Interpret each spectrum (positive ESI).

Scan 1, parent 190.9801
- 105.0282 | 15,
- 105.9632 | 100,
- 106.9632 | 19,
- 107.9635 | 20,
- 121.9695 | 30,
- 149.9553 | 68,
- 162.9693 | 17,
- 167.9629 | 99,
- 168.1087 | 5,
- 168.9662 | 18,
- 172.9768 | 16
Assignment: Reads as inorganic or metal-containing ion. (p = 0.80). Retention 4.0 min.

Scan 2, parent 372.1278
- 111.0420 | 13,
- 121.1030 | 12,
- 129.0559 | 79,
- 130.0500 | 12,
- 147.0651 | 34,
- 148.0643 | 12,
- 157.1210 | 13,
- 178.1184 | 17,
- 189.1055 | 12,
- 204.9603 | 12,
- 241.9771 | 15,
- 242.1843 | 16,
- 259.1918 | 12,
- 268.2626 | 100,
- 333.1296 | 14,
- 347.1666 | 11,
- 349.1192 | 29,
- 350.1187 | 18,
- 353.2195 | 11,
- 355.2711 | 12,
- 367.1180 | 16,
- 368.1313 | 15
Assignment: Best ion formula, uncertain: C16H22NO9+. Much of the strong signal is not assigned to this ion. Retention 5.5 min.

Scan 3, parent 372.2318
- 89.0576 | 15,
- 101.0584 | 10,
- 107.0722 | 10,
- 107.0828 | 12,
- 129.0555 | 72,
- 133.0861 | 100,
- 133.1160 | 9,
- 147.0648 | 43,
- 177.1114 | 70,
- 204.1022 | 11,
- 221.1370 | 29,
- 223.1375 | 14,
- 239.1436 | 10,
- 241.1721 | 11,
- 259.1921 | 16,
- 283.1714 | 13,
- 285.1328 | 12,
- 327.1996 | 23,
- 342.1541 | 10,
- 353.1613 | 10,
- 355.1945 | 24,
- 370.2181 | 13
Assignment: Best ion formula, uncertain: C16H35O9+. What was isolated is the M+1 isotope of that ion. (p = 0.65). Retention 2.4 min.

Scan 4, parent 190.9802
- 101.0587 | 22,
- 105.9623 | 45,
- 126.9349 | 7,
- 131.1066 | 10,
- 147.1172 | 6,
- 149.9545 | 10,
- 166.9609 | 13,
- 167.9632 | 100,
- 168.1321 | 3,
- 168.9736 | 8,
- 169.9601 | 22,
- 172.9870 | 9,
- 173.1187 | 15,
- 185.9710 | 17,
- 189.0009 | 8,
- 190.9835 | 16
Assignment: Reads as inorganic or metal-containing ion. A better scan would help confirm this. (p = 0.76). Retention 3.2 min.

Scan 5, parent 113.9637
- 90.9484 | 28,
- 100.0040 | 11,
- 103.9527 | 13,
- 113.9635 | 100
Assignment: Reads as inorganic or metal-containing ion. A better scan would help confirm this. (p = 0.75). Retention 5.2 min.

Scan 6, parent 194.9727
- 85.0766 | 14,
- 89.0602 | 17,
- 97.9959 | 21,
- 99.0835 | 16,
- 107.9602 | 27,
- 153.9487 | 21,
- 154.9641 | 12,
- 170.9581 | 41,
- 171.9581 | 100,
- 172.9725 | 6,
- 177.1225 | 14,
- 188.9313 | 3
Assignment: No confident match or formula. Retention 3.8 min.

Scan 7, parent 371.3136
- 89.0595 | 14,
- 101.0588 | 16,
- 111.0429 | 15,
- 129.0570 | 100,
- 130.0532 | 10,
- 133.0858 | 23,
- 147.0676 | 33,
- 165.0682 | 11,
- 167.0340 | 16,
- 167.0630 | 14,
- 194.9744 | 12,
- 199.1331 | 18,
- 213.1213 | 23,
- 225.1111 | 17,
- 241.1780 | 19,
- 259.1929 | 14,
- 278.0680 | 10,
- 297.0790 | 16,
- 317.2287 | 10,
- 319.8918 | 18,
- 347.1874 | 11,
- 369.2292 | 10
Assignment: Best ion formula, uncertain: C22H43O4+. Much of the strong signal is not assigned to this ion. Retention 3.5 min.

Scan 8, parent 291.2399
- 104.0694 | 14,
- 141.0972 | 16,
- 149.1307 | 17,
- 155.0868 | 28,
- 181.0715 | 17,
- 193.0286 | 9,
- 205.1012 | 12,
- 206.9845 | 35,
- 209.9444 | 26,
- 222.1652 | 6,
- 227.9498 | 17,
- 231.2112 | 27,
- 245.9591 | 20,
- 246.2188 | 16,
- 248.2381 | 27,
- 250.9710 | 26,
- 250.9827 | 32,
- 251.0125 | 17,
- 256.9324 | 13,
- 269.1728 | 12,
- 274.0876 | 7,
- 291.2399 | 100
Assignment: Mass differences fit CH3NO to 246.2188. Small ions: 104.0694 C4H10NO2+. Retention 4.4 min.

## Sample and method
Organism or sample type: Homo sapiens
MS platform: maXis
Preparation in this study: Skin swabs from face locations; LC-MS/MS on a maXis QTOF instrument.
This injection: material: facial skin swab; treatment: Colgate facial cleanser; time: day 14, 88 hours after use
Title: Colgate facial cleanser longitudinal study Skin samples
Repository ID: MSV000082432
